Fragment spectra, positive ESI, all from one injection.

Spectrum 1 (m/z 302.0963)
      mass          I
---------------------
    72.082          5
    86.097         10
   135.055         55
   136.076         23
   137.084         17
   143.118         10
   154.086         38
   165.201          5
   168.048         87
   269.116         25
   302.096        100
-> Tentatively Cc1c[nH]c(CSc2nc3ccc(O)cc3[nH]2)c(C)c1=O (C15H15N3O2S, [M+H]+). Confidence 0.57. RT 117 s.
Ranked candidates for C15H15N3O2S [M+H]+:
- Cc1c[nH]c(CSc2nc3ccc(O)cc3[nH]2)c(C)c1=O, p=0.57
- COc1ccnc(CSc2nc3c(O)cccc3[nH]2)c1C (in silico), p=0.04
- not listed, p=0.39

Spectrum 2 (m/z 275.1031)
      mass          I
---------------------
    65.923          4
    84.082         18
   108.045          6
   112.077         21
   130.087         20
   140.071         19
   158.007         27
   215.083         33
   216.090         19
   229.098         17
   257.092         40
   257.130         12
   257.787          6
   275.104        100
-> Neutral losses: H2O to 257.092, CH2O2 to 229.098, C2H4O2 to 215.083. C14H15N2O4+; most likely C14H14N2O4 as [M+H]+. No structure assigned. Confidence 0.84. RT 143 s.

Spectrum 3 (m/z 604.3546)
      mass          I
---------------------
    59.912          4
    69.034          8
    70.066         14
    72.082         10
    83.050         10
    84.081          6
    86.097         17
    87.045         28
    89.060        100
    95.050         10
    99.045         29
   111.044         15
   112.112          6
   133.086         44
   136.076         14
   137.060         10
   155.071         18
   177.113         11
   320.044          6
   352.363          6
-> C26H54NO14+; most likely C26H50O14 as [M+NH4]+. No structure assigned. Confidence 0.89. RT 162 s.
Ranked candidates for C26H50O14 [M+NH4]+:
- OCCOCCOCCOCCOCCOC1COC2C(OCCOCCOCCOCCOCCO)COC12 (in silico), p=0.11
- OCCOCCOCCOCCOCCOCCOC1COC2C(OCCOCCOCCOCCO)COC12 (in silico), p=0.04
- not listed, p=0.85

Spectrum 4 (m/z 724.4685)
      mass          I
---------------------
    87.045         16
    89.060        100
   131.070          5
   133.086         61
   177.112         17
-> Tentative composition C32H70NO16+. Confidence 0.59. RT 174 s.
Ranked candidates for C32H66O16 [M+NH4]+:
- OCCOCCOCCOCCOCCOCCOCCOCCCCOCCOCCOCCOCCOCCOCCOCCO (in silico), p=0.11
- CCOCCOCCOCCOCCOCCOCCOCCOCCOCCOCCOCCOCCOCCOCCOCCO, p=0.04
- not listed, p=0.85

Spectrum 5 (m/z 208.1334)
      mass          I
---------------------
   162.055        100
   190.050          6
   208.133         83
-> Composition C12H18NO2+; not identified further. This scan alone may not settle the call. RT 36 s.

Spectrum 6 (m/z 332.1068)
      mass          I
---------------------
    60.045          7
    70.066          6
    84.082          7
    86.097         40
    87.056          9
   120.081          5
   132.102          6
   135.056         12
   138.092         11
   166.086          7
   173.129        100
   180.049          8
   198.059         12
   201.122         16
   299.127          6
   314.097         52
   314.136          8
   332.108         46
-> Neutral losses: H2O to 314.097. C16H18N3O3S+; most likely C16H17N3O3S as [M+H]+. No structure assigned. This scan alone may not settle the call. Confidence 0.87. RT 148 s.
Ranked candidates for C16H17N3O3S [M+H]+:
- COc1ccc2nc(SCc3[nH]cc(C)c(=O)c3CO)[nH]c2c1 (in silico), p=0.12
- COc1ccc2nc(S(=O)Cc3[nH]cc(C)c(=O)c3C)[nH]c2c1, p=0.09
- not listed, p=0.79

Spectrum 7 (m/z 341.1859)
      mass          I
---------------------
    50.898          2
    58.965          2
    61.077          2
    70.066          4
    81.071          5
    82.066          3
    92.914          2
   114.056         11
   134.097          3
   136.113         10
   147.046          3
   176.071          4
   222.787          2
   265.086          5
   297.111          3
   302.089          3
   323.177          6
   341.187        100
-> Neutral losses: H2O to 323.177. Tentative composition C20H25N2O3+. Confidence 0.77. RT 156 s.
Ranked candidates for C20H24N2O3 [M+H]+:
- C=CC1CN2CCC1CC2C(O)c1c(O)cnc2ccc(OC)cc12, p=0.04
- C=CC1CN2CCC1CC2C(O)c1ccnc2cc(O)c(OC)cc12, p=0.03
- 3-hydroxyquinidine, C=CC1(O)CN2CCC1CC2C(O)c1ccnc2ccc(OC)cc12, p=0.03
- not listed, p=0.90

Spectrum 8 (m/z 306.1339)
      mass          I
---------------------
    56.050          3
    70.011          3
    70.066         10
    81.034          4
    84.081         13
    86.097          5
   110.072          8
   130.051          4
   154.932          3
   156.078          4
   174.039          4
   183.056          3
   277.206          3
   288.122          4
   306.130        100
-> Small ions: 86.097 C5H12N+, 84.081 C5H10N+, 70.066 C4H8N+. RT 29 s.

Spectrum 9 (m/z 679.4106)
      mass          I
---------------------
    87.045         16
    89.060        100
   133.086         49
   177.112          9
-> Likely HO-PEG15-OH, OCCOCCOCCOCCOCCOCCOCCOCCOCCOCCOCCOCCOCCOCCOCCO (C30H62O16, [M+H]+). Confidence 0.86. RT 174 s.
Ranked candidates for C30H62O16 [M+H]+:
- HO-PEG15-OH, OCCOCCOCCOCCOCCOCCOCCOCCOCCOCCOCCOCCOCCOCCOCCO, p=0.86
- not listed, p=0.14

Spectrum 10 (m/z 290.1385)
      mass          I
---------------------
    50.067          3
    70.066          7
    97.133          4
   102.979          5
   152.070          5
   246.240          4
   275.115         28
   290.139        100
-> Tentative composition C16H20NO4+. Confidence 0.66. RT 44 s.

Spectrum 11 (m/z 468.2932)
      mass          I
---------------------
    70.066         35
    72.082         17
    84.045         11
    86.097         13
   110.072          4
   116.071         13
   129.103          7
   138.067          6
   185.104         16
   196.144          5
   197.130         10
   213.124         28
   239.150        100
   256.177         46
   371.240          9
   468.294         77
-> Small ions: 116.071 C5H10NO2+, 72.082 C4H10N+, 70.066 C4H8N+. RT 141 s.

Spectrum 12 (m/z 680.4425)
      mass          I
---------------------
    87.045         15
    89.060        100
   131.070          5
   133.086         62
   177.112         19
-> C30H66NO15+; most likely C30H62O15 as [M+NH4]+. No structure assigned. Likely class: Organooxygen compounds. Confidence 0.87. RT 172 s.
Ranked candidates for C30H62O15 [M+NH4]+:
- CCOCCOCCOCCOCCOCCOCCOCCOCCOCCOCCOCCOCCOCCOCCO, p=0.43
- OCCOCCOCCOCCOCCOCCOCCCCOCCOCCOCCOCCOCCOCCOCCO, p=0.17
- not listed, p=0.40

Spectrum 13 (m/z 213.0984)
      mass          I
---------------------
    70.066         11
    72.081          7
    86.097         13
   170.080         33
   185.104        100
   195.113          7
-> Neutral losses: CO to 185.104. Tentatively CN(C=O)c1c(N)n(C)c(=O)n(C)c1=O (C8H12N4O3, [M+H]+). Confidence 0.69. RT 35 s.
Ranked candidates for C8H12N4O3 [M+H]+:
- CN(C=O)c1c(N)n(C)c(=O)n(C)c1=O, p=0.69
- not listed, p=0.31

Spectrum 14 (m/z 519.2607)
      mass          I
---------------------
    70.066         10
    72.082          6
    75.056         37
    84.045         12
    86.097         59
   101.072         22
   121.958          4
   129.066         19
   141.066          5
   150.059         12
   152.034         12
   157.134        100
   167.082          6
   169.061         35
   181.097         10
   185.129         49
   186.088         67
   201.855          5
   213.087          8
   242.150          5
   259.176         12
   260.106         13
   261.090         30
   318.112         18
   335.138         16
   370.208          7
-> Small ions: 169.061 C7H9N2O3+, 86.097 C5H12N+, 75.056 C2H7N2O+. RT 127 s.

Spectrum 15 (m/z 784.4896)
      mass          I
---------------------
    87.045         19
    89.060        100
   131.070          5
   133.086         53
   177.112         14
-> Likely HO-PEG17-OH, OCCOCCOCCOCCOCCOCCOCCOCCOCCOCCOCCOCCOCCOCCOCCOCCOCCO (C34H70O18, [M+NH4]+). Likely class: Organooxygen compounds. Confidence 0.87. RT 179 s.
Ranked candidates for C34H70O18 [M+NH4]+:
- HO-PEG17-OH, OCCOCCOCCOCCOCCOCCOCCOCCOCCOCCOCCOCCOCCOCCOCCOCCOCCO, p=0.87
- not listed, p=0.13

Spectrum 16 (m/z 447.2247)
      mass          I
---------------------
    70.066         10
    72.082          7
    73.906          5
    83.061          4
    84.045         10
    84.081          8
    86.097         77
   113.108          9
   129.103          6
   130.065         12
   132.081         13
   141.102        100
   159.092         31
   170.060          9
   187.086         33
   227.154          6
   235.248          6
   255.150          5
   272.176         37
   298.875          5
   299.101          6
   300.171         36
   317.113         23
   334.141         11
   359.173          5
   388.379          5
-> Tentatively CCC(C)C(N)C(=O)NC(Cc1c[nH]c2ccccc12)C(=O)NC(CCC(=O)O)C(=O)O or a related isomer (C22H30N4O6, [M+H]+). Likely class: Polypeptides. Confidence 0.52. RT 147 s.
Ranked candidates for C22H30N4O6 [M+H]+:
- CCC(C)C(N)C(=O)NC(Cc1c[nH]c2ccccc12)C(=O)NC(CCC(=O)O)C(=O)O, p=0.32
- CC(C)CC(N)C(=O)NC(Cc1c[nH]c2ccccc12)C(=O)NC(CCC(=O)O)C(=O)O, p=0.05
- not listed, p=0.63

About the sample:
Organism or sample type: Homo sapiens
MS platform: Q Exactive
Sample: material: feces; treatment: anti-inflammatory diet; clinical group: rheumatoid arthritis; method: C18 reverse phase, ESI positive, Q Exactive; extract: methanol-water (1:1); time: visit T3
Dataset: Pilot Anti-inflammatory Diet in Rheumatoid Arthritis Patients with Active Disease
